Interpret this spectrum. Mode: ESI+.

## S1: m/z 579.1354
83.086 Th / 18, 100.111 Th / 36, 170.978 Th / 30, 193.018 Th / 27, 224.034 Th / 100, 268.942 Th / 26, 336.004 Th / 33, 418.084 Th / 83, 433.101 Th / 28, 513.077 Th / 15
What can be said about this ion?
By mass alone: 100.111 C6H14N+, 83.086 C6H11+. It comes off at 0.9 min.

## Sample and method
Organism or sample type: Homo sapiens
Instrument: impact
Preparation in this study: Dry fecal swabs extracted with ethanol-water (9:1), internal standards sulfamethizole and sulfachloropyridazine; C18 reverse-phase UHPLC, Bruker Maxis Impact HD, ESI positive LC-MS/MS.
Sample metadata: time: day 2; clinical group: healthy; method: C18 reverse phase, ESI positive, Maxis Impact HD; extract: ethanol-water (9:1); material: feces
Title: Malawi Legume Study
Tags: Stool, metabolomics
